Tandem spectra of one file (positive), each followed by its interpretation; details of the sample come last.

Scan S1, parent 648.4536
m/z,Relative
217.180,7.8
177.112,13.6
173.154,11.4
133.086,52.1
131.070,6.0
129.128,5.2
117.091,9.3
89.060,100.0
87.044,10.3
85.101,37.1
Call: [M+NH4]+ of C30H62O13; best candidate, uncertain: CCCCCCOCCOCCOCCOCCOCCOCCOCCOCCOCCOCCOCCOCCO. Likely class: Organooxygen compounds. RT = 500 s.
Ranked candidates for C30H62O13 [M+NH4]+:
CCCCCCOCCOCCOCCOCCOCCOCCOCCOCCOCCOCCOCCOCCO (53%)
CCC(C)CCOCCOCCOCCOCCOCCOCCOCCOCCOCCOCCOCCOCCO (in silico) (3%)
other (44%)
Assigned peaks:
85.101 = C6H13+
87.044 = C4H7O2+
89.060 = C4H9O2+
117.091 = C6H13O2+
129.128 = C8H17O+
131.070 = C6H11O3+
173.154 = C10H21O2+
177.112 = C8H17O4+
217.180 = C12H25O3+

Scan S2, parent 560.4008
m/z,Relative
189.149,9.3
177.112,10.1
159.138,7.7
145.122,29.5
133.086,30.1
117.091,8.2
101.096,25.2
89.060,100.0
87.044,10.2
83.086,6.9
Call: Best ion formula, uncertain: C26H58NO11+. RT = 455 s.
Assigned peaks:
83.086 = C6H11+
87.044 = C4H7O2+
89.060 = C4H9O2+
101.096 = C6H13O+
117.091 = C6H13O2+
145.122 = C8H17O2+
159.138 = C9H19O2+
177.112 = C8H17O4+
189.149 = C10H21O3+

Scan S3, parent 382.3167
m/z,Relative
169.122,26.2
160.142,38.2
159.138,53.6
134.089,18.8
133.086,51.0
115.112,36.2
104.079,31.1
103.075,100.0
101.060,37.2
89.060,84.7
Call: Best ion formula, uncertain: C19H44NO6+. RT = 485 s.
Assigned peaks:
89.060 = C4H9O2+
101.060 = C5H9O2+
103.075 = C5H11O2+
115.112 = C7H15O+
159.138 = C9H19O2+
169.122 = C10H17O2+

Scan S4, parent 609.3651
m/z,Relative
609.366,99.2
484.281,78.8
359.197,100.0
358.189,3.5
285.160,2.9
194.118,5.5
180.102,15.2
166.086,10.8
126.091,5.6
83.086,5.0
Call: Ion C34H49N4O6+, likely [M+H]+ of C34H48N4O6; structure open. RT = 451 s.
Ranked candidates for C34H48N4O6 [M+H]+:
CCC1C(=O)NC(C(C)C2=NC(=Cc3[nH]c(CC4NC(=O)C(C)C4CC)c(C)c3CCC(=O)O)C(CCC(=O)O)=C2C)C1C (16%)
CCC1=C(C)C(Cc2[nH]c(CC3N=C(CC4NC(=O)C(C)C4CC)C(C)=C3CCC(=O)O)c(CCC(=O)OC)c2C)NC1=O (in silico) (4%)
other (80%)
Assigned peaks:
83.086 = C6H11+
126.091 = C7H12NO+
166.086 = C9H12NO2+
180.102 = C10H14NO2+
194.118 = C11H16NO2+
359.197 = C20H27N2O4+
484.281 = C27H38N3O5+
609.366 = C34H49N4O6+ precursor

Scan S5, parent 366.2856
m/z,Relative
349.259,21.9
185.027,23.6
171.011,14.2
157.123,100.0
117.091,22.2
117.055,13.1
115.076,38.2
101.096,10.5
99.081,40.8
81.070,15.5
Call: Ion C18H40NO6+, likely [M+NH4]+ of C18H36O6; structure open. RT = 495 s.
Ranked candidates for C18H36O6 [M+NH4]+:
1,5,9,13,17,21-hexaoxacyclotetracosane, C1COCCCOCCCOCCCOCCCOCCCOC1 (29%)
CC1COC(C)COC(C)COC(C)COC(C)COC(C)CO1 (9%)
other (62%)
Assigned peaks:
81.070 = C6H9+
99.081 = C6H11O+
101.096 = C6H13O+
115.076 = C6H11O2+
117.055 = C5H9O3+
117.091 = C6H13O2+
157.123 = C9H17O2+
349.259 = C18H37O6+ (NH3 lost)

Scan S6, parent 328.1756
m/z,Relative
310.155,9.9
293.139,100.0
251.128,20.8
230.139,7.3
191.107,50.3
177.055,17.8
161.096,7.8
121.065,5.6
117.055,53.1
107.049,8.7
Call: Ion C16H26NO6+, likely [M+NH4]+ of C16H22O6; structure open. RT = 463 s.
Assigned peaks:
107.049 = C7H7O+
117.055 = C5H9O3+
121.065 = C8H9O+
161.096 = C11H13O+
177.055 = C10H9O3+
191.107 = C12H15O2+
230.139 = C11H20NO4+ (C5H6O2 lost)
251.128 = C14H19O4+ (C2H7NO2 lost)
293.139 = C16H21O5+ (H2O + NH3 lost)

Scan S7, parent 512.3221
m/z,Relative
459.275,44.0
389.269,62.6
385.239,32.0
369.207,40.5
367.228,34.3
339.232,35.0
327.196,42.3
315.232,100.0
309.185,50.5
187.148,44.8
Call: Best ion formula, uncertain: C27H46NO8+. RT = 453 s.
Assigned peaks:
187.148 = C14H19+
315.232 = C21H31O2+
367.228 = C24H31O3+
389.269 = C24H37O4+
459.275 = C27H39O6+ (2 H2O + NH3 lost)

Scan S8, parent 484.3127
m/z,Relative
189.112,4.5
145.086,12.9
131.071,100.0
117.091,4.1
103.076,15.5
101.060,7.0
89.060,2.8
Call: Ion C22H46NO10+, likely [M+NH4]+ of C22H42O10; structure open. RT = 514 s.
Assigned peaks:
101.060 = C5H9O2+
103.076 = C5H11O2+
117.091 = C6H13O2+
131.071 = C6H11O3+
145.086 = C7H13O3+
189.112 = C9H17O4+

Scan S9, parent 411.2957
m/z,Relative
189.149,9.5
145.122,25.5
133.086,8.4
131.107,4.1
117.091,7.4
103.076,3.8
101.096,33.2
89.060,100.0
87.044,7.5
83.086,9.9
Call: Ion C20H43O8+, likely [M+H]+ of C20H42O8; structure open. Likely class: Organooxygen compounds. RT = 437 s.
Assigned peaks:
83.086 = C6H11+
87.044 = C4H7O2+
89.060 = C4H9O2+
101.096 = C6H13O+
117.091 = C6H13O2+
131.107 = C7H15O2+
145.122 = C8H17O2+
189.149 = C10H21O3+

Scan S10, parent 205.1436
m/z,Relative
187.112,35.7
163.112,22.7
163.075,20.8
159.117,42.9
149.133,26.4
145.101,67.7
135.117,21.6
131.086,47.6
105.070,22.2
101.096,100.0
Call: Ion C10H21O4+, likely [M+H]+ of C10H20O4; structure open. RT = 462 s

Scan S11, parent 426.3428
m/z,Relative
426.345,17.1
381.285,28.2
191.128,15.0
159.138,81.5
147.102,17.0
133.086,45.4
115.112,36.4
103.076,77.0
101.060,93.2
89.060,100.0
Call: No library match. No formula scored well. Mass differences fit C2H7N to 381.285. Small ions: 159.138 C9H19O2+, 147.102 C7H15O3+, 115.112 C7H15O+, 103.076 C5H11O2+, 101.060 C5H9O2+, 89.060 C4H9O2+. Often a marker: 89.060 (polyethylene glycol unit); isomers are possible. RT = 481 s

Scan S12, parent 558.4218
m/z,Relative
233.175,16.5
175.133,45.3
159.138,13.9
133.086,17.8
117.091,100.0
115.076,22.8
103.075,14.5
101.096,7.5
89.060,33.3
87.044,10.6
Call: Tentatively PPG (9), CC(O)COC(C)COC(C)COC(C)COC(C)COC(C)COC(C)COC(C)COC(C)CO or a related isomer (C27H56O10, [M+NH4]+). RT = 493 s.
Ranked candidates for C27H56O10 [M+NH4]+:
PPG (9), CC(O)COC(C)COC(C)COC(C)COC(C)COC(C)COC(C)COC(C)COC(C)CO (17%)
other (83%)
Assigned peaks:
87.044 = C4H7O2+
89.060 = C4H9O2+
101.096 = C6H13O+
103.075 = C5H11O2+
115.076 = C6H11O2+
117.091 = C6H13O2+
159.138 = C9H19O2+
175.133 = C9H19O3+
233.175 = C12H25O4+

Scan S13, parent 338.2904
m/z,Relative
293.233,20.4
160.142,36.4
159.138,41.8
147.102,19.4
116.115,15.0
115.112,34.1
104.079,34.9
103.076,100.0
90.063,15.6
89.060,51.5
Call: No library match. No formula scored well. Mass differences fit C2H7N to 293.233. Small ions: 115.112 C7H15O+, 103.076 C5H11O2+, 89.060 C4H9O2+. Often a marker: 89.060 (polyethylene glycol unit); isomers are possible. RT = 479 s

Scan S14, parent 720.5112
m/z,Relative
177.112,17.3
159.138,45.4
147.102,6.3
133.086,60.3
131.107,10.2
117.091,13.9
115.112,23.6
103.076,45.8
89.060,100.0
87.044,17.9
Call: Ion C34H74NO14+, likely [M+NH4]+ of C34H70O14; structure open. Likely class: Organooxygen compounds. RT = 523 s.
Assigned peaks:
87.044 = C4H7O2+
89.060 = C4H9O2+
103.076 = C5H11O2+
115.112 = C7H15O+
117.091 = C6H13O2+
131.107 = C7H15O2+
147.102 = C7H15O3+
159.138 = C9H19O2+
177.112 = C8H17O4+

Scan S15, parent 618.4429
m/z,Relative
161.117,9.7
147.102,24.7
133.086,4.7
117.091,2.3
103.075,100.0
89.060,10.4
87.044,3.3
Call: Ion C29H64NO12+, likely [M+NH4]+ of C29H60O12; structure open. RT = 459 s.
Assigned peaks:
89.060 = C4H9O2+
103.075 = C5H11O2+
147.102 = C7H15O3+
161.117 = C8H17O3+

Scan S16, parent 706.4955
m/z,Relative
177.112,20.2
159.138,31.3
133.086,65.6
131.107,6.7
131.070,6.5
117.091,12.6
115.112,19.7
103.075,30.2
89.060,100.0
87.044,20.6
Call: Best ion formula, uncertain: C33H72NO14+. RT = 495 s.
Assigned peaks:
87.044 = C4H7O2+
89.060 = C4H9O2+
103.075 = C5H11O2+
115.112 = C7H15O+
117.091 = C6H13O2+
131.070 = C6H11O3+
131.107 = C7H15O2+
159.138 = C9H19O2+
177.112 = C8H17O4+

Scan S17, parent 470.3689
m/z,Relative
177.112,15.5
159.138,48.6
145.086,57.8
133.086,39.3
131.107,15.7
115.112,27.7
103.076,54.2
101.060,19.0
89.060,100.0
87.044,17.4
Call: Best ion formula, uncertain: C23H52NO8+. This spectrum alone may not be enough to confirm it. RT = 484 s.
Ranked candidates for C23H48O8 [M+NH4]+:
CCCCCCCCCOCCOCCOCCOCCOCCOCCOCCO (33%)
other (67%)
Assigned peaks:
87.044 = C4H7O2+
89.060 = C4H9O2+
101.060 = C5H9O2+
103.076 = C5H11O2+
115.112 = C7H15O+
131.107 = C7H15O2+
145.086 = C7H13O3+
159.138 = C9H19O2+
177.112 = C8H17O4+

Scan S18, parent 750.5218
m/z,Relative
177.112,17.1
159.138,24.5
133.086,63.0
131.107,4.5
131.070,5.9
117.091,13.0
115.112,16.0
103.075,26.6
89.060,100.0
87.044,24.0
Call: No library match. No formula scored well. Small ions: 159.138 C9H19O2+, 131.070 C6H11O3+, 117.091 C6H13O2+, 115.112 C7H15O+, 103.075 C5H11O2+, 89.060 C4H9O2+, 87.044 C4H7O2+. Often a marker: 89.060 (polyethylene glycol unit); isomers are possible. RT = 496 s

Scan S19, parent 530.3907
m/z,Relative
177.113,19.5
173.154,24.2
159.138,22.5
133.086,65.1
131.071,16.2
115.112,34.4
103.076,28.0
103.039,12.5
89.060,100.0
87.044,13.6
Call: Ion C25H56NO10+, likely [M+NH4]+ of C25H52O10; structure open. Likely class: Organooxygen compounds. RT = 503 s.
Assigned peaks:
87.044 = C4H7O2+
89.060 = C4H9O2+
103.039 = C4H7O3+
103.076 = C5H11O2+
115.112 = C7H15O+
131.071 = C6H11O3+
159.138 = C9H19O2+
173.154 = C10H21O2+
177.113 = C8H17O4+

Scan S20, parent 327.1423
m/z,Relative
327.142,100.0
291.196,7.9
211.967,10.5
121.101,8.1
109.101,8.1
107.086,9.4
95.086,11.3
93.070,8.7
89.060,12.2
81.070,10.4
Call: Best ion formula, uncertain: C14H24NaO7+. Another ion of the same compound would help confirm this. RT = 513 s.
Assigned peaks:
81.070 = C6H9+
89.060 = C4H9O2+
93.070 = C7H9+
95.086 = C7H11+
107.086 = C8H11+
109.101 = C8H13+
121.101 = C9H13+
327.142 = C14H24NaO7+ precursor

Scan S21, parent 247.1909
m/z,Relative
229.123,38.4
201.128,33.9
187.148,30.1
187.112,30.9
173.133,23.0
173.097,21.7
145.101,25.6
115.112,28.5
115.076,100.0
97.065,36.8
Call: Ion C13H27O4+, likely [M+H]+ of C13H26O4; structure open. A better scan would help confirm this. RT = 511 s.
Assigned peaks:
97.065 = C6H9O+
115.076 = C6H11O2+
115.112 = C7H15O+
145.101 = C11H13+

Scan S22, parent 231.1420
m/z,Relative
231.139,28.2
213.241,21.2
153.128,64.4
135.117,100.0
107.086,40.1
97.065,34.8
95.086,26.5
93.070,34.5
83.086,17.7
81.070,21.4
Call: Best ion formula, uncertain: C12H23O2S+. RT = 444 s.
Ranked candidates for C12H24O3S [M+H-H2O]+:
O=C(CCCCCCCCCO)OCCS (in silico) (10%)
other (90%)
Assigned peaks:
81.070 = C6H9+
83.086 = C6H11+
93.070 = C7H9+
95.086 = C7H11+
97.065 = C6H9O+
107.086 = C8H11+
135.117 = C10H15+ (C2H8O2S lost)
153.128 = C10H17O+ (C2H6OS lost)

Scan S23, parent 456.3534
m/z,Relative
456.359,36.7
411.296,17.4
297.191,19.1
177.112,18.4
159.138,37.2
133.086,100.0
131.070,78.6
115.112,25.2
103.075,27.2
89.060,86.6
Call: Ion C22H50NO8+, likely [M+NH4]+ of C22H46O8; structure open. RT = 446 s.
Assigned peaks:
89.060 = C4H9O2+
103.075 = C5H11O2+
115.112 = C7H15O+
131.070 = C6H11O3+
159.138 = C9H19O2+
177.112 = C8H17O4+
297.191 = C13H29O7+
411.296 = C20H43O8+ (C2H7N lost)

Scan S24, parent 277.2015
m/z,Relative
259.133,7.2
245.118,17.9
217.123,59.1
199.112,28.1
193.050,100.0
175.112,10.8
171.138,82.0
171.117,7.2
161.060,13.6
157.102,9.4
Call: Ion C14H29O5+, likely [M+H]+ of C14H28O5; structure open. Some main peaks are unassigned, so the spectrum may be mixed. RT = 519 s

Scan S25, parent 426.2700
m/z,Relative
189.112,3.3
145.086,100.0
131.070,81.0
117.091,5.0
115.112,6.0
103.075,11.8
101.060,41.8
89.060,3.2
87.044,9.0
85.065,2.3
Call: Ion C19H40NO9+, likely [M+NH4]+ of C19H36O9; structure open. RT = 462 s.
Assigned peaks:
87.044 = C4H7O2+
101.060 = C5H9O2+
103.075 = C5H11O2+
115.112 = C7H15O+
117.091 = C6H13O2+
131.070 = C6H11O3+
145.086 = C7H13O3+

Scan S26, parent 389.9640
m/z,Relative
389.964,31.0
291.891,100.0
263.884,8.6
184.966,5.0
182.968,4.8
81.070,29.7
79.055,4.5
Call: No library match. Tentative formulas, best first: C16H10BrClN3O2+, score 0.25. Small ions: 81.070 C6H9+. RT = 494 s

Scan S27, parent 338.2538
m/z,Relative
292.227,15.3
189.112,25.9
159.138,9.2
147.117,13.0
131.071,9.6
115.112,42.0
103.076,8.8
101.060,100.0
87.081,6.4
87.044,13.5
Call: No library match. Tentative formulas, best first: C16H36NO6+, score 0.62. If right, neutral C16H32O6, [M+NH4]+. Assuming C16H36NO6+: assigned ions: 159.138 C9H19O2+, 147.117 C11H15+, 131.071 C6H11O3+, 115.112 C7H15O+, 103.076 C5H11O2+, 101.060 C5H9O2+, 87.081 C5H11O+, 87.044 C4H7O2+. RT = 451 s

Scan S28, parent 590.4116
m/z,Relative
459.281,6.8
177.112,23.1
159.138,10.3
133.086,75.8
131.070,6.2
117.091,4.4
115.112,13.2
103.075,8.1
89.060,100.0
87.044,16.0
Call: Ion C27H60NO12+, likely [M+NH4]+ of C27H56O12; structure open. RT = 440 s.
Ranked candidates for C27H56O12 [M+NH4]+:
CC(CO)OCC(C)OCC(C)OCC(C)OCC(C)OCCOCCOCCOCCOCCOCCO (in silico) (13%)
CCC(C)COCCOCCOCCOCCOCCOCCOCCOCCOCCOCCOCCO (7%)
CCCCCOCCOCCOCCOCCOCCOCCOCCOCCOCCOCCOCCO (3%)
other (77%)
Assigned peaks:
87.044 = C4H7O2+
89.060 = C4H9O2+
103.075 = C5H11O2+
115.112 = C7H15O+
117.091 = C6H13O2+
131.070 = C6H11O3+
159.138 = C9H19O2+
177.112 = C8H17O4+
459.281 = C20H43O11+

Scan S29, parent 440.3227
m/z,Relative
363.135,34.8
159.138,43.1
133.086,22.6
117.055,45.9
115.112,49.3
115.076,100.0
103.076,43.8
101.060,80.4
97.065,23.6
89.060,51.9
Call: Best ion formula, uncertain: C21H46NO8+. This spectrum alone may not be enough to confirm it. RT = 503 s.
Assigned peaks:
89.060 = C4H9O2+
97.065 = C6H9O+
101.060 = C5H9O2+
103.076 = C5H11O2+
115.076 = C6H11O2+
115.112 = C7H15O+
117.055 = C5H9O3+
159.138 = C9H19O2+

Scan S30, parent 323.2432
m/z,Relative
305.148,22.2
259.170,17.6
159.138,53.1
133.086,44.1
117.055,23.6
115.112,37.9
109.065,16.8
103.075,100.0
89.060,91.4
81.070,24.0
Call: Ion C16H35O6+, likely [M+H]+ of C16H34O6; structure open. RT = 442 s.
Assigned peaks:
81.070 = C6H9+
89.060 = C4H9O2+
103.075 = C5H11O2+
109.065 = C7H9O+
115.112 = C7H15O+
117.055 = C5H9O3+
159.138 = C9H19O2+

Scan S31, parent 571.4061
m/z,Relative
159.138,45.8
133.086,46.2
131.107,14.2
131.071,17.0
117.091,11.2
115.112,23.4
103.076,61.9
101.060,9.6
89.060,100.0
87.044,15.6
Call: Best ion formula, uncertain: C28H59O11+. Likely class: Organooxygen compounds. RT = 523 s.
Assigned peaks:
87.044 = C4H7O2+
89.060 = C4H9O2+
101.060 = C5H9O2+
103.076 = C5H11O2+
115.112 = C7H15O+
117.091 = C6H13O2+
131.071 = C6H11O3+
131.107 = C7H15O2+
159.138 = C9H19O2+

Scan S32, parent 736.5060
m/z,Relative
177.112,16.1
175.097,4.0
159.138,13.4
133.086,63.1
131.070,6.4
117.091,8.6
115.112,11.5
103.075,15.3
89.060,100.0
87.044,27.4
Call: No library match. No formula scored well. Small ions: 159.138 C9H19O2+, 131.070 C6H11O3+, 117.091 C6H13O2+, 115.112 C7H15O+, 103.075 C5H11O2+, 89.060 C4H9O2+, 87.044 C4H7O2+. Often a marker: 89.060 (polyethylene glycol unit); isomers are possible. RT = 472 s

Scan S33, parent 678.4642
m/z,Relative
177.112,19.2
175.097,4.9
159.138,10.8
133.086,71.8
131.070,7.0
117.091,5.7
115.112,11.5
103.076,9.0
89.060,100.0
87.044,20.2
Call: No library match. No formula scored well. Small ions: 159.138 C9H19O2+, 131.070 C6H11O3+, 117.091 C6H13O2+, 115.112 C7H15O+, 103.076 C5H11O2+, 89.060 C4H9O2+, 87.044 C4H7O2+. Often a marker: 89.060 (polyethylene glycol unit); isomers are possible. RT = 449 s

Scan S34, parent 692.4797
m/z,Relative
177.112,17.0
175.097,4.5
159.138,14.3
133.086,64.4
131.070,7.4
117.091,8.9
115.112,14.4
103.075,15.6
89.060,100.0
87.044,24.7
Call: Best ion formula, uncertain: C32H70NO14+. Likely class: Organooxygen compounds. RT = 469 s.
Ranked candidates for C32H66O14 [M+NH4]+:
CC(CO)OCC(C)OCC(C)OCC(C)OCC(C)OCC(C)OCCOCCOCCOCCOCCOCCOCCO (in silico) (10%)
other (90%)
Assigned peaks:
87.044 = C4H7O2+
89.060 = C4H9O2+
103.075 = C5H11O2+
115.112 = C7H15O+
117.091 = C6H13O2+
131.070 = C6H11O3+
159.138 = C9H19O2+
175.097 = C8H15O4+
177.112 = C8H17O4+

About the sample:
Source given for the study: environmental samples
MS platform: Q Exactive
Study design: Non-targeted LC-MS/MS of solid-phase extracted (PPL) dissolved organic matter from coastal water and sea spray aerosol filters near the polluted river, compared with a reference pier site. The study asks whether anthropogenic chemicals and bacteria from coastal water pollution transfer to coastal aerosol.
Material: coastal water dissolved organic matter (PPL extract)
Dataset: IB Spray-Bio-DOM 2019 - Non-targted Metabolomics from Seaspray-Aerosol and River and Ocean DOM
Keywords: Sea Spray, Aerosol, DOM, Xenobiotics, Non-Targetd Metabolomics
